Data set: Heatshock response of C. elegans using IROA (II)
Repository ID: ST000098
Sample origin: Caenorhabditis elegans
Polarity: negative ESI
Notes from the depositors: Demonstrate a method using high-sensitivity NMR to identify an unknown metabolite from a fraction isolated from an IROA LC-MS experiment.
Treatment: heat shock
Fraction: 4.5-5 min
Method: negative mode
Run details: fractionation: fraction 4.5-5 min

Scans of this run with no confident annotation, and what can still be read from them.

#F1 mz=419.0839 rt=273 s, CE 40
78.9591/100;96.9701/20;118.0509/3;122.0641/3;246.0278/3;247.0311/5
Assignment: Reads as inorganic or metal-containing ion. Estimated probability 0.80.

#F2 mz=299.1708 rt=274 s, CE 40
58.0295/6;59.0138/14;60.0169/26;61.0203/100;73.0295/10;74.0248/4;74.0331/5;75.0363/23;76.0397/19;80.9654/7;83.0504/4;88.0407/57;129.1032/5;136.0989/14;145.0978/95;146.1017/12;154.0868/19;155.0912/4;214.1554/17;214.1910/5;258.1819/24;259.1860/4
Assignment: Formula: undetermined. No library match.

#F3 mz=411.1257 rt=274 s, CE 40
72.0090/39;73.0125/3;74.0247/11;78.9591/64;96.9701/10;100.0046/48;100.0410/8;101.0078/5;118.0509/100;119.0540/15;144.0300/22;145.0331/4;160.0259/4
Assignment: Formula: undetermined. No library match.

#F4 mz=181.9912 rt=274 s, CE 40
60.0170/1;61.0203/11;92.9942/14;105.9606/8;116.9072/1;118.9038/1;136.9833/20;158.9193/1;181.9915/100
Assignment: Best ion formula, uncertain: C7H4NO3S-.

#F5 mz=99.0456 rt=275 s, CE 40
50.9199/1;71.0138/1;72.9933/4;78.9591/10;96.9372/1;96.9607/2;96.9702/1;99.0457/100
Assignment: Precursor loses C2H4 to 71.0138. Formula: undetermined. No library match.

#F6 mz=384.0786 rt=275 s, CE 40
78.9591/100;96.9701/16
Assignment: Reads as inorganic or metal-containing ion. Estimated probability 0.65.

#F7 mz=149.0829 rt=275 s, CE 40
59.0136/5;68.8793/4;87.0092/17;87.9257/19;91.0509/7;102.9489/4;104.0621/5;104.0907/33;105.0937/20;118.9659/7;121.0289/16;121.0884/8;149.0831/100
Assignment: Precursor loses CO to 121.0884, CO2 to 105.0937, CH3NO to 104.0621. Formula: undetermined. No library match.

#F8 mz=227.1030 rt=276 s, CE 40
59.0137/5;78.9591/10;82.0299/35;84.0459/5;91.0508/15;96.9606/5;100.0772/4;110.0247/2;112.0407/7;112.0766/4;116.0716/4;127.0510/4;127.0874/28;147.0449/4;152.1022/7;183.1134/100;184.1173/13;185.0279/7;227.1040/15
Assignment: [M-H]- of C10H16N2O4; probably Pyroglutamylvaline, CC(C)C(NC(=O)C1CCC(=O)N1)C(=O)O or a near isomer. Likely class: Carboxylic acids and derivatives. Estimated probability 0.81.
Chance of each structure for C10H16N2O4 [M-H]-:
- Pyroglutamylvaline, CC(C)C(NC(=O)C1CCC(=O)N1)C(=O)O 81%
- 2-[(5-oxopyrrolidine-2-carbonyl)amino]pentanoic acid, CCCC(NC(=O)C1CCC(=O)N1)C(=O)O 4%
- not listed 15%
Peak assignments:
- m/z 59.0137 C2H3O2-
- m/z 82.0299 C4H4NO-
- m/z 84.0459 C4H6NO-
- m/z 91.0508 C2H7N2O2-
- m/z 112.0407 C5H6NO2-
- m/z 112.0766 C6H10NO-
- m/z 116.0716 C5H10NO2-
- m/z 127.0874 C6H11N2O-
- m/z 183.1134 C9H15N2O2- (CO2 lost)
- m/z 227.1040 C10H15N2O4- (precursor)

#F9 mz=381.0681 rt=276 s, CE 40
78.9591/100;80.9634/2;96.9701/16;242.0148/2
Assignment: Reads as inorganic or metal-containing ion. Estimated probability 0.65.

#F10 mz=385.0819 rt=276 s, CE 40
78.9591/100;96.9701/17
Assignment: Reads as inorganic or metal-containing ion. Estimated probability 0.65.

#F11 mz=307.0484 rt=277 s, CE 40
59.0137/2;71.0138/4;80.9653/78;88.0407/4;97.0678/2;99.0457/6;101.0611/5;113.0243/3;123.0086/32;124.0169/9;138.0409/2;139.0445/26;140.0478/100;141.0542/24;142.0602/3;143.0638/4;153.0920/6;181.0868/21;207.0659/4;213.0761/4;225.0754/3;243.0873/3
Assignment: Ranked ion formulas (unconfirmed): C11H15O8S- (score 0.51, explains 63%). If right, neutral C11H16O8S, [M-H]-. Assuming C11H15O8S-: fragments: 181.0868 C10H13O3-, 153.0920 C9H13O2-, 101.0611 C5H9O2-, 99.0457 C5H7O2-, 80.9653 HO3S-. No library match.

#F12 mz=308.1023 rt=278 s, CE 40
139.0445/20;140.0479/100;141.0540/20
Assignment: Formula: undetermined. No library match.

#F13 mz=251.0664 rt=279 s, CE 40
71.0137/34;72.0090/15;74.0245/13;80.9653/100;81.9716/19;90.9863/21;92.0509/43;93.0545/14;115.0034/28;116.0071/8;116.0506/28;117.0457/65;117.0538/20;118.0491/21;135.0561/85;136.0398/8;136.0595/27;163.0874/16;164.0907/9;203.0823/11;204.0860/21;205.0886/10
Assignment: Formula: undetermined. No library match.

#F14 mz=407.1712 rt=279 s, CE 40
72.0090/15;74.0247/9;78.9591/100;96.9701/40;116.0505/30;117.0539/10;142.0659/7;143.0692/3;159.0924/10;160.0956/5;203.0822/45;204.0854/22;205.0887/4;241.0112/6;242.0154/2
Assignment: Formula: undetermined. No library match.

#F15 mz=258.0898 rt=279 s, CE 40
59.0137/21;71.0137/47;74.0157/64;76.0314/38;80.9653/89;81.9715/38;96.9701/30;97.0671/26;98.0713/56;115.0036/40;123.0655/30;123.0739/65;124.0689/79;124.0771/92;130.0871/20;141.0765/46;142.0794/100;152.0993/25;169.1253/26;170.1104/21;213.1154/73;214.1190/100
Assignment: Formula: undetermined. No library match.
